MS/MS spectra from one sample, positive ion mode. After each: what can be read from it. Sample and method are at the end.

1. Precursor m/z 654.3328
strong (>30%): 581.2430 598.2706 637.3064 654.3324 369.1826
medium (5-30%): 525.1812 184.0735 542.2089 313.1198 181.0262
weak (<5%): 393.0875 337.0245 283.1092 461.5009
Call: Best ion formula, uncertain: C33H54NO8P2+. A better scan would help confirm this. (p = 0.78). RT = 7.9 min.
Assigned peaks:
  m/z 654.3324 C33H54NO8P2+ (precursor)
  m/z 637.3064 C33H51O8P2+ loss of NH3
  m/z 598.2706 C29H46NO8P2+ loss of C4H8
  m/z 581.2430 C29H43O8P2+ loss of C4H11N
  m/z 542.2089 C25H38NO8P2+
  m/z 525.1812 C25H35O8P2+
  m/z 393.0875 C15H23O8P2+
  m/z 369.1826 C19H30O5P+
  m/z 313.1198 C15H22O5P+
  m/z 184.0735 C5H15NO4P+
  m/z 181.0262 C5H10O5P+

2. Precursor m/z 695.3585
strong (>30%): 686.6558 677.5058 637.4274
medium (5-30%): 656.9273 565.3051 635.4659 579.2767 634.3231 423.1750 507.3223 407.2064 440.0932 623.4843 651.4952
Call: Best ion formula, uncertain: C35H57N2O8P2+. This ion alone may not settle the call. RT = 8.0 min

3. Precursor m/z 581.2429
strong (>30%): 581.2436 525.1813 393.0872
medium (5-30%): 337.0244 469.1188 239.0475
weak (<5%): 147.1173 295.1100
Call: Candidate ion formulas, none certain: C29H43O8P2+ (score 0.18, explains 100%). Mass differences fit C4H8 to 525.1813. Fragments with one fitting formula: 147.1173 C11H15+. RT = 8.0 min

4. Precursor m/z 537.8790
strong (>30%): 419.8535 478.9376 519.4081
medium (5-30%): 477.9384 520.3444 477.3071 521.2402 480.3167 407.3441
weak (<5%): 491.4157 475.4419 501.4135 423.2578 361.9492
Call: Likely inorganic or metal-containing ion. A better scan would help confirm this. (p = 0.78). RT = 8.1 min

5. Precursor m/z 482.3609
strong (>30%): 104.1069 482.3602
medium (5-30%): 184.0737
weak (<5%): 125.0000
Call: Probably LPC O-16:0, C24H52NO6P, as [M+H]+. (p = 0.84). RT = 8.3 min.
Assigned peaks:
  m/z 482.3602 C24H53NO6P+ (precursor)
  m/z 184.0737 C5H15NO4P+
  m/z 125.0000 C2H6O4P+
  m/z 104.1069 C5H14NO+

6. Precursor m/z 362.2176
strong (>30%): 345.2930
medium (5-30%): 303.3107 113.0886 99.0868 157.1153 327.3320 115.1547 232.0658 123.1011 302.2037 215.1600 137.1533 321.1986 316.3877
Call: Composition C17H32NO7+; not identified further. A better scan would help confirm this. RT = 8.3 min

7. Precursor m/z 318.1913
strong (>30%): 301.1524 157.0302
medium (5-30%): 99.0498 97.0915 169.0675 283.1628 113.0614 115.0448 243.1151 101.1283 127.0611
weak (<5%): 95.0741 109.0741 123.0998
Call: Best ion formula, uncertain: C15H28NO6+. A better scan would help confirm this. RT = 8.5 min

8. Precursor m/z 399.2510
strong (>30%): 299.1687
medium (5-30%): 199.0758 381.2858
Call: Composition C18H40O7P+; not identified further. A better scan would help confirm this. Much of the strong signal is not assigned to this ion. RT = 8.6 min

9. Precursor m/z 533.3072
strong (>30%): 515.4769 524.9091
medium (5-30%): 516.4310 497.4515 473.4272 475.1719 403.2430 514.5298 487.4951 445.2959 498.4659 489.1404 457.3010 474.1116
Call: Best ion formula, uncertain: C28H46NaO8+. A better scan would help confirm this. RT = 8.6 min

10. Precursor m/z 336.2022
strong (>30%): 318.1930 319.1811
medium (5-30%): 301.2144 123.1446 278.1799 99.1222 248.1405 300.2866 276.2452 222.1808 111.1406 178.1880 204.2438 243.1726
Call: Best ion formula, uncertain: C16H26N5O3+. RT = 8.6 min

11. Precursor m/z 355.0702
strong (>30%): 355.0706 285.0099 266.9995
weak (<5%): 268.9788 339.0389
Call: Likely siloxane background ion. (p = 0.95). RT = 8.8 min

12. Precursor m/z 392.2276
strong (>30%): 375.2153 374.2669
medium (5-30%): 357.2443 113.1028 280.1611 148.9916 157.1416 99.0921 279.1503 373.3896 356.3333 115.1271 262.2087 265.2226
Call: Best ion formula, uncertain: C18H34NO8+. A better scan would help confirm this. RT = 8.8 min

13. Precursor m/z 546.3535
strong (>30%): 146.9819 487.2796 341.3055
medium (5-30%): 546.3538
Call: Probably LPC 18:0, C26H54NO7P, as [M+Na]+. (p = 0.74). RT = 8.8 min.
Assigned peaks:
  m/z 546.3538 C26H54NNaO7P+ (precursor)
  m/z 487.2796 C23H45NaO7P+ loss of C3H9N
  m/z 341.3055 C21H41O3+
  m/z 146.9819 C2H5NaO4P+

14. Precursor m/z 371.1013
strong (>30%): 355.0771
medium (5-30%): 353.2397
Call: Likely siloxane background ion. A better scan would help confirm this. (p = 0.93). RT = 8.9 min

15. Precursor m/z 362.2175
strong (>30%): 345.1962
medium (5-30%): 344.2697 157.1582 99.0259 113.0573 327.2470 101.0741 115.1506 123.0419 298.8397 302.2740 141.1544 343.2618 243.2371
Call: Composition C17H32NO7+; not identified further. A better scan would help confirm this. RT = 8.9 min

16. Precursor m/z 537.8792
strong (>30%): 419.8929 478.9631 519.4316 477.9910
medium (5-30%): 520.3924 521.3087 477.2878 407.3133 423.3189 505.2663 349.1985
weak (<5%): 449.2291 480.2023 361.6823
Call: Likely inorganic or metal-containing ion. A better scan would help confirm this. (p = 0.78). RT = 8.9 min

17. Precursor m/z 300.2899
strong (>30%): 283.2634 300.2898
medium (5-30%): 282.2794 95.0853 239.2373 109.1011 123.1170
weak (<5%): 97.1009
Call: Likely Palmitoylethanolamide, CCCCCCCCCCCCCCCC(=O)NCCO or a close isomer (C18H37NO2, [M+H]+). (p = 0.75). RT = 8.9 min.
Structure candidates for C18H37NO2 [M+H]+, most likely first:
  0.75 Palmitoylethanolamide, CCCCCCCCCCCCCCCC(=O)NCCO
  0.04 2-aminoethyl hexadecanoate, CCCCCCCCCCCCCCCC(=O)OCCN
  0.21 not listed
Assigned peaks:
  m/z 300.2898 C18H38NO2+ (precursor)
  m/z 283.2634 C18H35O2+ loss of NH3
  m/z 282.2794 C18H36NO+ loss of H2O
  m/z 239.2373 C16H31O+ loss of C2H7NO
  m/z 123.1170 C9H15+
  m/z 109.1011 C8H13+
  m/z 95.0853 C7H11+

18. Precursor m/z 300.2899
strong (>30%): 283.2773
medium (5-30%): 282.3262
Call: Composition C18H38NO2+; not identified further. A better scan would help confirm this. Much of the strong signal is not assigned to this ion. RT = 8.9 min

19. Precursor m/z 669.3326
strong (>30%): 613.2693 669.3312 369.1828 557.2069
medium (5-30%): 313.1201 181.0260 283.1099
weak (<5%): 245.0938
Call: Candidate ion formulas, none certain: C41H46N2NaO5+ (score 0.14, explains 100%). Mass differences fit C4H8 to 613.2693. RT = 9.0 min

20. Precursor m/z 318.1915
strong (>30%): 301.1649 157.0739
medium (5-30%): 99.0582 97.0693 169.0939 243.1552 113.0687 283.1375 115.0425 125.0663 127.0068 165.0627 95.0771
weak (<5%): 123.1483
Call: Composition C15H28NO6+; not identified further. A better scan would help confirm this. (p = 0.96). RT = 9.0 min.
Assigned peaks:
  m/z 301.1649 C15H25O6+ loss of NH3

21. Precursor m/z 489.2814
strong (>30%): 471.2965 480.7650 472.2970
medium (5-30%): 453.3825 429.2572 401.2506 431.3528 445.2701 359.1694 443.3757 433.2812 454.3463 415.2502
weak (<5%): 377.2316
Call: Best ion formula, uncertain: C26H42NaO7+. A better scan would help confirm this. RT = 9.0 min

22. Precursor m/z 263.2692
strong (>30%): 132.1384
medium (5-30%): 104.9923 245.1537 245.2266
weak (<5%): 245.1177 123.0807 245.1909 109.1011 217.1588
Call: Best ion formula, uncertain: C14H35N2O2+. (p = 0.74). RT = 9.0 min.
Assigned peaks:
  m/z 132.1384 C7H18NO+

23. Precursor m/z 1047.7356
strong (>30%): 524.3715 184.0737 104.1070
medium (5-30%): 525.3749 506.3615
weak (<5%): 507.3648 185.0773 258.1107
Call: Composition C52H109N2O14P2+; not identified further. (p = 0.99). RT = 9.2 min.
Assigned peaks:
  m/z 184.0737 C5H15NO4P+
  m/z 104.1070 C5H14NO+

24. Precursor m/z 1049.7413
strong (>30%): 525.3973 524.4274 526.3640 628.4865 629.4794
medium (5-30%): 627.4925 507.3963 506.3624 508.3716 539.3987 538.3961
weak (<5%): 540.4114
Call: Composition C52H109N2O14P2+; not identified further. What was isolated is the M+2 isotope of that ion. RT = 9.2 min

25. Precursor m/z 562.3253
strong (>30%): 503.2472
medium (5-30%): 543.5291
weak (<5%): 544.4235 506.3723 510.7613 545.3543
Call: Best ion formula, uncertain: C26H54KNO7P+. A better scan would help confirm this. Much of the strong signal is not assigned to this ion. RT = 9.3 min

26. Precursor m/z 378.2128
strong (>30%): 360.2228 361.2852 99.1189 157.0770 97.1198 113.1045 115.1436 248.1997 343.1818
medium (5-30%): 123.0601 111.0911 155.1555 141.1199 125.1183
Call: Fragments with one fitting formula: 111.0911 C6H11N2+. RT = 9.3 min

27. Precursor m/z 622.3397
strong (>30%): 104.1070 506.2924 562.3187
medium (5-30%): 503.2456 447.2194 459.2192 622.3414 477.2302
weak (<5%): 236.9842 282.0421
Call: Mass differences fit C2H4O2 to 562.3187. Fragments with one fitting formula: 104.1070 C5H14NO+. Commonly read as 104.1070 (choline), though other structures fit. RT = 9.3 min

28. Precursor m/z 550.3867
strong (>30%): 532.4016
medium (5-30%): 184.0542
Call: Composition C28H57NO7P+; not identified further. A better scan would help confirm this. Much of the strong signal is not assigned to this ion. RT = 9.4 min

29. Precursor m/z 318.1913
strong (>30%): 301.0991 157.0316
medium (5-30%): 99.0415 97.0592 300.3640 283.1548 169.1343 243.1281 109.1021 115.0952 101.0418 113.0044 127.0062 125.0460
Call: Composition C15H28NO6+; not identified further. A better scan would help confirm this. Much of the strong signal is not assigned to this ion. RT = 9.4 min

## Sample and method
Organism: Homo sapiens
Acquired on: LTQ Velos ETD
Clinical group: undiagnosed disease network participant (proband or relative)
Material: blood plasma
Method: LC-MS/MS lipidomics positive mode
Study: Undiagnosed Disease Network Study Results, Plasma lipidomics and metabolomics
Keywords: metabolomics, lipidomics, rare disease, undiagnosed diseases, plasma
